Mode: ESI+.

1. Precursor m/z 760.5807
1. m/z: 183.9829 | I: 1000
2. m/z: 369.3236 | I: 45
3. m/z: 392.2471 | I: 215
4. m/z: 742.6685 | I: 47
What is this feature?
Best ion formula, uncertain: C42H83NO8P+. This scan alone may not settle the call. Much of the strong signal is not assigned to this ion. Elutes at 65.2 min.

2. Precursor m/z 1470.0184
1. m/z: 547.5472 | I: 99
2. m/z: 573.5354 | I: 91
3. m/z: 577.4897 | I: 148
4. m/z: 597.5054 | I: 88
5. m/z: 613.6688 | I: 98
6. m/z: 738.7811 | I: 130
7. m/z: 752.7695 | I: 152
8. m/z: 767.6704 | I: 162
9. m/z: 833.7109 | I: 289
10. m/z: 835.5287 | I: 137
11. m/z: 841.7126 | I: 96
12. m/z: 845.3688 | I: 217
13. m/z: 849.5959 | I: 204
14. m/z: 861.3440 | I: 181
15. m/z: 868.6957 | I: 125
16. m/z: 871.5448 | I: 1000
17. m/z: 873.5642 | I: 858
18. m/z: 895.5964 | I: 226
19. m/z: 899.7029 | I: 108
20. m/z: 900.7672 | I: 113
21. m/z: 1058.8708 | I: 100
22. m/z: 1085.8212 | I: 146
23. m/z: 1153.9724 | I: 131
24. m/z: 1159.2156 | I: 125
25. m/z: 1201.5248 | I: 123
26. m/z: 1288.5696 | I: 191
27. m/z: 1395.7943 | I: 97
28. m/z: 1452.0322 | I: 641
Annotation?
Best ion formula, uncertain: C81H148NO17P2+. What was isolated is the M+1 isotope of that ion. Elutes at 66.2 min.

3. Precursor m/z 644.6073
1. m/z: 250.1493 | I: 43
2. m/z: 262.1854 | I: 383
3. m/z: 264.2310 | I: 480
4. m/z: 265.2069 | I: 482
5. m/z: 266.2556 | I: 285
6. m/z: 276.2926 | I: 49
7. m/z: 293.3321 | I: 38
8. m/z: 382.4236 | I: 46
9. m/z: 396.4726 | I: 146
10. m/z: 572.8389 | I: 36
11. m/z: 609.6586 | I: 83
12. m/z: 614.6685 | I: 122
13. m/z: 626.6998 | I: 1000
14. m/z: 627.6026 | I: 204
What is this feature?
Best ion formula, uncertain: C39H80NO5+. What was isolated is the M+2 isotope of that ion. Elutes at 65.2 min.

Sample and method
Species: Mus musculus
Mass spectrometer: LTQ Orbitrap Velos
Study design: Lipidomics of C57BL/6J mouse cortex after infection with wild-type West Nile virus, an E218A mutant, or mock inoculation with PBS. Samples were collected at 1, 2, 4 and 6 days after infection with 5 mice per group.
Strain: C57BL/6J
Time: 6 days
Material: brain cortex
Treatment: West Nile virus E218A mutant
Extract: MPLEx chloroform/methanol, lipid phase
Method: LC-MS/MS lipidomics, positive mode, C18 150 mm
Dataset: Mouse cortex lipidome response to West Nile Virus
